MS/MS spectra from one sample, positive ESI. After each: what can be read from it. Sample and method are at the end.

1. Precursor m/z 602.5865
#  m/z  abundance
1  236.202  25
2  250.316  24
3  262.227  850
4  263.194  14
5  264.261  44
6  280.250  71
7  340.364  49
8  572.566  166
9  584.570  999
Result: The ion is C40H76NO2+. This scan alone may not settle the call. Retention time: 1422 s.

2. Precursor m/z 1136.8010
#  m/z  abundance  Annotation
1  264.212  15
2  602.678  19
3  614.620  37
4  632.594  522
5  650.694  99
6  747.609  29
7  794.746  46
8  812.685  49
9  823.903  16
10  824.725  24
11  956.786  135
12  973.987  17
13  974.720  126
14  1118.769  999  C60H110O18+•
Result: Ion formula probably C60H114NO18+. This scan alone may not settle the call. (p = 0.71). Retention time: 1426 s.

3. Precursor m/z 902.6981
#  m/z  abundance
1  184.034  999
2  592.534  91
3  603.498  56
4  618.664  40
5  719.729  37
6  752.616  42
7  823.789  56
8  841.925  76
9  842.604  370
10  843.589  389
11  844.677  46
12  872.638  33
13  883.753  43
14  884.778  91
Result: Ion formula probably C54H97NO7P+. This scan alone may not settle the call. Some main peaks are unassigned, so the spectrum may be mixed. Retention time: 1427 s.

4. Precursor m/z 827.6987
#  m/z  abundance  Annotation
1  184.039  999  C11H6NO2+
2  185.041  10
3  766.730  19
4  767.643  97  C45H88N2O5P+
5  768.661  108  C46H91NO5P+
6  797.784  42
7  798.625  16
8  809.710  245
Result: A weak lead: SM 43:2;O2, C48H95N2O6P, [M+H]+. (p = 0.51). Retention time: 1430 s.

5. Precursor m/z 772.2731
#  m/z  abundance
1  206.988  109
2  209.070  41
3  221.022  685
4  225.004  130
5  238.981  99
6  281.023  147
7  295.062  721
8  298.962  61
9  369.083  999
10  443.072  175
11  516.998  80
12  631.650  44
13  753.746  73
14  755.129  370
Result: Likely siloxane background ion. This scan alone may not settle the call. (p = 0.93). Retention time: 1435 s.

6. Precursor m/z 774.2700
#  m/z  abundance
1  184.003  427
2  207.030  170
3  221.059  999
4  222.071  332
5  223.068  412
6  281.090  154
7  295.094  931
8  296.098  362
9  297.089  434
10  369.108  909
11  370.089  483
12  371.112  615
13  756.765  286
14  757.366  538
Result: Likely siloxane background ion. This scan alone may not settle the call. (p = 0.93). Retention time: 1436 s.

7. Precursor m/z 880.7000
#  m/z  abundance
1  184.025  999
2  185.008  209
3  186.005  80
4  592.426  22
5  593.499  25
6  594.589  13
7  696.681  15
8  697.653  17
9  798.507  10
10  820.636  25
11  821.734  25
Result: Ion formula probably C52H97NO7P+. The selected precursor is its M+2 isotope peak. Retention time: 1440 s.

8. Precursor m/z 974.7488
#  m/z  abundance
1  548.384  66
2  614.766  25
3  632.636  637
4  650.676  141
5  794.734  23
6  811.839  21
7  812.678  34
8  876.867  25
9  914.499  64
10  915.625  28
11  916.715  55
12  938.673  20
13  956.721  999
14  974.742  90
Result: The ion is C54H104NO13+. Retention time: 1443 s.

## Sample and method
Sample origin: Homo sapiens
Mass spectrometer: LTQ Velos ETD
Clinical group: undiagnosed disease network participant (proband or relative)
Material: blood plasma
Method: LC-MS/MS lipidomics, positive mode
Study: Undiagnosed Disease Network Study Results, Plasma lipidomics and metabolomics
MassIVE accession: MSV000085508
